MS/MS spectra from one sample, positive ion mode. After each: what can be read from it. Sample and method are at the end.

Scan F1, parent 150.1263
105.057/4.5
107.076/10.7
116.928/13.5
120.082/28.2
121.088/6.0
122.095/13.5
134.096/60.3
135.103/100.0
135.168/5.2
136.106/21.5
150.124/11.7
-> Tentative composition C10H16N+. A better scan would help confirm this. Observed at 1.0 min.
Peak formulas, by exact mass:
  134.096: C9H12N+ loss of CH4
  122.095: C8H12N+ loss of C2H4
  120.082: C8H10N+ loss of C2H6

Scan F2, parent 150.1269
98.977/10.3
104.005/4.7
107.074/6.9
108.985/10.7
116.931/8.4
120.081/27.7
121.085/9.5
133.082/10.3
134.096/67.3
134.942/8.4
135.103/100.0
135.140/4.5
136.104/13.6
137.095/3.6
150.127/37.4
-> Tentative composition C10H16N+. A better scan would help confirm this. Observed at 3.4 min.
Peak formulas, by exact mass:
  150.127: C10H16N+ precursor
  134.096: C9H12N+ loss of CH4
  120.081: C8H10N+ loss of C2H6

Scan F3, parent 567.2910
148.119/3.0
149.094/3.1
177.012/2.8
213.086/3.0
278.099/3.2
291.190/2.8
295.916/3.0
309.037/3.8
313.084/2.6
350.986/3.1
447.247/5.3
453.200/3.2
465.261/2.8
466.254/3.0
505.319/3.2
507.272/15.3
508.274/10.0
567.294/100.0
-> Tentative composition C31H44NaO8+. Observed at 5.8 min.
Peak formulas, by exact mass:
  567.294: C31H44NaO8+ precursor
  291.190: C16H28NaO3+
  213.086: C12H14NaO2+

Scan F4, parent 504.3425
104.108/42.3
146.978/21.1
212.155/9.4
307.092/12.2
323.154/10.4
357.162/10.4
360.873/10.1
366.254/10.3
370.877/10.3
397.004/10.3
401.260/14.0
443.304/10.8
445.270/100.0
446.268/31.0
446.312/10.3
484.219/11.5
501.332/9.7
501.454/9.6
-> A weak lead: LPC O-16:0, C24H52NO6P, [M+Na]+. Observed at 6.4 min.
Peak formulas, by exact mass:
  445.270: C21H43NaO6P+ loss of C3H9N
  104.108: C5H14NO+

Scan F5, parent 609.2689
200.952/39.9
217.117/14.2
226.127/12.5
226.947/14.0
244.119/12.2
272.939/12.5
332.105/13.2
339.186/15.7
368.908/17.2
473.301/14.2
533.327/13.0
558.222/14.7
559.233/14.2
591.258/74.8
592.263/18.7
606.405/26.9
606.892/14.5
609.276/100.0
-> Tentative composition C35H37N4O6+. Observed at 8.0 min.

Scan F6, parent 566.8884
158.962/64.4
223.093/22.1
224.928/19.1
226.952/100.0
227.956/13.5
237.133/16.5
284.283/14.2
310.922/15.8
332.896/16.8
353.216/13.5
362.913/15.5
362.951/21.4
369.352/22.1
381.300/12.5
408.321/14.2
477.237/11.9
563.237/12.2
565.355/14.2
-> Reads as salt cluster ion (C8O8F12Na5+). A better scan would help confirm this. Observed at 8.5 min.

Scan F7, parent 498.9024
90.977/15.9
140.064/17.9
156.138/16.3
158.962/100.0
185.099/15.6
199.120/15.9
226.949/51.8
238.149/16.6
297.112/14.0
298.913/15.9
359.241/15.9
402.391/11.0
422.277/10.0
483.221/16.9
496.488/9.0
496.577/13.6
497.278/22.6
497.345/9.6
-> Reads as inorganic or metal-containing ion. A better scan would help confirm this. Observed at 8.5 min.

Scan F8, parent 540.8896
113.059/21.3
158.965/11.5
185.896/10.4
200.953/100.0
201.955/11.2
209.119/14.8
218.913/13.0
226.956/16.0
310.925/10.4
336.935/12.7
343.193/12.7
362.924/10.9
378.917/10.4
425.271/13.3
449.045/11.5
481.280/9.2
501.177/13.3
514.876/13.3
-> Reads as inorganic or metal-containing ion. A better scan would help confirm this. Observed at 8.7 min.

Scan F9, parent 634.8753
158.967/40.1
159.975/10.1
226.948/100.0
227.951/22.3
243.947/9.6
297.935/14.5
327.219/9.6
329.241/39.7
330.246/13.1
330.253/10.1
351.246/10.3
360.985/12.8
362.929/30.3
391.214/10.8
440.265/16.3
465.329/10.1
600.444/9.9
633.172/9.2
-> Reads as inorganic or metal-containing ion. A better scan would help confirm this. Observed at 9.0 min.

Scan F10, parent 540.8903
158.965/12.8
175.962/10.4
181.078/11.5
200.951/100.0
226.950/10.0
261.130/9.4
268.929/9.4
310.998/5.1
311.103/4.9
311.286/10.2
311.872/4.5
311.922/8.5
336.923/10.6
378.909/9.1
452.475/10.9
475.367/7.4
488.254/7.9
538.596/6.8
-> Reads as inorganic or metal-containing ion. A better scan would help confirm this. Observed at 9.0 min.

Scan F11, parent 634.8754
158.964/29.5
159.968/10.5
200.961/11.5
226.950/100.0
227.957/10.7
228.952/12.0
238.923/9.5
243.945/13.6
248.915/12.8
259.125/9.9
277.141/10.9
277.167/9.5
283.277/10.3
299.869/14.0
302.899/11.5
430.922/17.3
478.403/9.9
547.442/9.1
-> Reads as inorganic or metal-containing ion. A better scan would help confirm this. Observed at 9.0 min.

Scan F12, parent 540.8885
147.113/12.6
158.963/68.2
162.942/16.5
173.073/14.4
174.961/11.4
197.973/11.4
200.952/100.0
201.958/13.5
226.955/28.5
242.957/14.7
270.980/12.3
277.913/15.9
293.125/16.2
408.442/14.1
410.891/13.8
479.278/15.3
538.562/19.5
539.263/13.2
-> Reads as inorganic or metal-containing ion. A better scan would help confirm this. Observed at 9.0 min.

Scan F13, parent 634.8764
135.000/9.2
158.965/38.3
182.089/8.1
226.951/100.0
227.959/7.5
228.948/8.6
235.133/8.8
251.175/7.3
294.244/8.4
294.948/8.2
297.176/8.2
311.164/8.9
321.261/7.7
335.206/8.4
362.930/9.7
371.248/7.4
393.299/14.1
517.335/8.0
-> Reads as inorganic or metal-containing ion. A better scan would help confirm this. Observed at 9.2 min.

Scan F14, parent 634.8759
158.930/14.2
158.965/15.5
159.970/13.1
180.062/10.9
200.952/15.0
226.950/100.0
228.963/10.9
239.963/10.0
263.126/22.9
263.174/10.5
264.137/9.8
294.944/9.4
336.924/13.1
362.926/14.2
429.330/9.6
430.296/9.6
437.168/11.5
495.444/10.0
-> Reads as inorganic or metal-containing ion. A better scan would help confirm this. Observed at 9.2 min.

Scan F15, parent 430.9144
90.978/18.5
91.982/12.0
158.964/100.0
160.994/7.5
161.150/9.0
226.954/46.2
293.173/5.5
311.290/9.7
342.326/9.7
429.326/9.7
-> Reads as inorganic or metal-containing ion. Observed at 9.3 min.

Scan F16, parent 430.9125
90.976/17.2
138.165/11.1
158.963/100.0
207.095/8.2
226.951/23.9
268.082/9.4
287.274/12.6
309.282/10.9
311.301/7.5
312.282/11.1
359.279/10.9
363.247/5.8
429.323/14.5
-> Reads as inorganic or metal-containing ion. Observed at 9.3 min.

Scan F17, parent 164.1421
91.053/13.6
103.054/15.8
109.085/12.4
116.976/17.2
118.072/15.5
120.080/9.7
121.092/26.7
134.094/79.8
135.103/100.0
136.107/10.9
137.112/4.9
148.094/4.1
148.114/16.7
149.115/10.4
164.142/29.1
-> Likely formula C11H17N ([M+H]+, ion C11H18N+). A better scan would help confirm this. Observed at 9.5 min.
Peak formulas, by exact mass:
  164.142: C11H18N+ precursor
  134.094: C9H12N+ loss of C2H6
  120.080: C8H10N+ loss of C3H8
  91.053: C7H7+ loss of C4H11N

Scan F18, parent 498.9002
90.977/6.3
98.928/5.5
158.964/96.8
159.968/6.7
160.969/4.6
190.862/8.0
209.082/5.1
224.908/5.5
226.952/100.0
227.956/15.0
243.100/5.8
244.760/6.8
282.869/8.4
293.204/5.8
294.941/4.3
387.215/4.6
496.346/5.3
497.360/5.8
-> Reads as inorganic or metal-containing ion. Observed at 9.6 min.

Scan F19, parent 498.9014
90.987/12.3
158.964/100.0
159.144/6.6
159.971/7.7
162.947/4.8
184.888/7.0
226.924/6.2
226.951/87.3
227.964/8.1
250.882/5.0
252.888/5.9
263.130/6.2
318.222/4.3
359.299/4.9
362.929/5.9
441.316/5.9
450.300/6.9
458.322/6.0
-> Reads as inorganic or metal-containing ion. Observed at 9.7 min.

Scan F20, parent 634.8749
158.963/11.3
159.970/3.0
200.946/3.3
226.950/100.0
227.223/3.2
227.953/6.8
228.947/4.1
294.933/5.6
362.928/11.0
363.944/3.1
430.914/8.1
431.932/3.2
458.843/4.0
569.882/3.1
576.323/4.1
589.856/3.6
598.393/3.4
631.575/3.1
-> Reads as inorganic or metal-containing ion. Observed at 9.7 min.

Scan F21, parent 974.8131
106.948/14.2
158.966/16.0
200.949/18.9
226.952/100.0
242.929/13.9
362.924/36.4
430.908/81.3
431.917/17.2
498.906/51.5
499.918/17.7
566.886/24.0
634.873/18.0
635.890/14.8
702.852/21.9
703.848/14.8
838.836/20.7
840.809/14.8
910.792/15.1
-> Tentative composition C63H108NO6+. Some main peaks are unassigned, so the spectrum may be mixed. Observed at 9.7 min.

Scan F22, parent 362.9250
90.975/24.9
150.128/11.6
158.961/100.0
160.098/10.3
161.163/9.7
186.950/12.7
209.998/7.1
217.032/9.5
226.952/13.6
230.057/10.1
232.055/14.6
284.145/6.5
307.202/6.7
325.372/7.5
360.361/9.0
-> Reads as inorganic or metal-containing ion. A better scan would help confirm this. Observed at 9.8 min.

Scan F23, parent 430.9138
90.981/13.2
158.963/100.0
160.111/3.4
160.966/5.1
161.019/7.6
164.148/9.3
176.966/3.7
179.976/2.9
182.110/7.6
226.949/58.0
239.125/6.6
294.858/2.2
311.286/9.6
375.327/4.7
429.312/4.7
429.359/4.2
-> Reads as inorganic or metal-containing ion. Observed at 9.9 min.

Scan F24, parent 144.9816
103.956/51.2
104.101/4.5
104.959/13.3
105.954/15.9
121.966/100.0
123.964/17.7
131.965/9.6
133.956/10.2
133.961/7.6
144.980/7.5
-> Reads as inorganic or metal-containing ion. Observed at 10.0 min.

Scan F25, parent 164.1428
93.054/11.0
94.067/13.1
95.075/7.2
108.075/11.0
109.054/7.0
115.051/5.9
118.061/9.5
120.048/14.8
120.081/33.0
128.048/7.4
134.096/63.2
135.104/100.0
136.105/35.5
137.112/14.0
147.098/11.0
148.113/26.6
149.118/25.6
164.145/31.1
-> Likely formula C11H17N ([M+H]+, ion C11H18N+). Observed at 10.0 min.
Peak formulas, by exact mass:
  148.113: C10H14N+ loss of CH4
  134.096: C9H12N+ loss of C2H6
  120.081: C8H10N+ loss of C3H8
  94.067: C6H8N+ loss of C5H10

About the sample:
Study organism: Scleractinia
Instrument: maXis
Preparation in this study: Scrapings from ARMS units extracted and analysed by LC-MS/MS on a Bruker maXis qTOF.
This injection: setting: coral reef with pH gradient, Papua New Guinea; material: ARMS unit scrapings; method: maXis qTOF LC-MS
Study: Papua New Guinea pH gradient ARMS
Tags: marine, coral, ARMS
